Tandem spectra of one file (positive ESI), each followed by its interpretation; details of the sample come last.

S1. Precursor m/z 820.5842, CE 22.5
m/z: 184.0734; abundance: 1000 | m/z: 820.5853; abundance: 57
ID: Ion formula probably C47H83NO8P+. Confidence 0.57. Eluted at 7.9 min.
Peak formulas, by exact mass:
184.0734 C5H15NO4P+
820.5853 precursor

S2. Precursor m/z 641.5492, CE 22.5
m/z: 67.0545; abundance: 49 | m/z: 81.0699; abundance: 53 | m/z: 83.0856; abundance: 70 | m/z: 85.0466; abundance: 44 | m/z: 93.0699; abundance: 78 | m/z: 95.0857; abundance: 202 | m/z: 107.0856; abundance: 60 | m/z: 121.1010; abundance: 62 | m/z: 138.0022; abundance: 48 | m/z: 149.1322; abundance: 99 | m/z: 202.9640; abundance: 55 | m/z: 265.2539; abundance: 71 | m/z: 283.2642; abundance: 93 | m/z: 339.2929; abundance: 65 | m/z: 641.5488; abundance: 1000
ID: Ion formula probably C42H73O4+. This scan alone may not settle the call. Confidence 0.72. Eluted at 7.9 min.
Peak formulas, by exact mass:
67.0545 C5H7+
81.0699 C6H9+
83.0856 C6H11+
93.0699 C7H9+
95.0857 C7H11+
107.0856 C8H11+
121.1010 C9H13+
149.1322 C11H17+
265.2539 C18H33O+
283.2642 C18H35O2+
641.5488 precursor

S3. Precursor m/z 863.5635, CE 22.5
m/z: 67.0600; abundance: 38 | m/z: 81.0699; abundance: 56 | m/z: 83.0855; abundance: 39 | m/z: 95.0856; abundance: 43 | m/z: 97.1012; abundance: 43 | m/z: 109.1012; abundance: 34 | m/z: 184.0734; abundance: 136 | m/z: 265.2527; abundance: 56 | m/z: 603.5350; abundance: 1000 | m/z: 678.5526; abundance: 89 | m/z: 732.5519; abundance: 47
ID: Likely the lipid PI 36:2 (C45H83O13P, [M+H]+). Confidence 0.80. Eluted at 7.9 min.
Peak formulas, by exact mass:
81.0699 C6H9+
95.0856 C7H11+
97.1012 C7H13+
184.0734 C9H12O4+•
265.2527 C18H33O+
603.5350 C39H71O4+

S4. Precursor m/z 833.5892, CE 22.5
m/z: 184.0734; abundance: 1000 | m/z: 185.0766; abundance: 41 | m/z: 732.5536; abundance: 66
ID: [M+H]+ of PC 40:7, C48H82NO8P. The selected precursor is its M+1 isotope peak. Confidence 0.93. Eluted at 7.9 min.

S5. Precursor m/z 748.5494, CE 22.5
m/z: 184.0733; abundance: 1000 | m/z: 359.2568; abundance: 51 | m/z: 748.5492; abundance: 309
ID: C40H79NO9P+; most likely C40H78NO9P as [M+H]+. No structure assigned. Class: Glycerophospholipids. Confidence 0.78. Eluted at 7.9 min.
Peak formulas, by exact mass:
184.0733 C5H15NO4P+
359.2568 C23H35O3+
748.5492 precursor

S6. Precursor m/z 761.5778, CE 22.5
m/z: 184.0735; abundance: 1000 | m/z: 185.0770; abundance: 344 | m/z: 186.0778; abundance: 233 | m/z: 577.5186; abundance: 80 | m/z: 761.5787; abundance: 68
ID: Ion formula probably C41H82N2O8P+. This ion alone may not settle the call. Confidence 0.78. Eluted at 7.9 min.
Peak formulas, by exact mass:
184.0735 C5H15NO4P+
761.5787 precursor

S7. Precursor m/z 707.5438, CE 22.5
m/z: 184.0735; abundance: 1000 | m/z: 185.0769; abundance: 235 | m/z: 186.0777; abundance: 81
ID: Likely the lipid PC 30:0 (C38H76NO8P, [M+H]+). The selected precursor is its M+1 isotope peak. Confidence 0.83. The spectrum may be mixed. Eluted at 8.0 min.

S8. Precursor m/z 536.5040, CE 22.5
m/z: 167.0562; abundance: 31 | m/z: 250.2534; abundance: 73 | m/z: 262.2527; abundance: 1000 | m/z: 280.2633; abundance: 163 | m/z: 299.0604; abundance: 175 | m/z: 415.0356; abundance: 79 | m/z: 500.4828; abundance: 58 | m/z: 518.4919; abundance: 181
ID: A weak lead: Cer 34:2;O2, C34H65NO3, [M+H]+. Confidence 0.52. Eluted at 8.0 min.
Peak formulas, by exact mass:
250.2534 C17H32N+
262.2527 C18H32N+
280.2633 C18H34NO+
500.4828 C34H62NO+ loss of 2 H2O
518.4919 C34H64NO2+ loss of H2O

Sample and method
Source: Homo sapiens
MS platform: Thermo Q Exactive Orbitrap
Material: HepG2 cells
Time: 24 h
Strain: HepG2
Method: Reversed phase; Acquity CSH C18 (100 x 2.1mm, 1.7um)
Treatment: untreated control
Project: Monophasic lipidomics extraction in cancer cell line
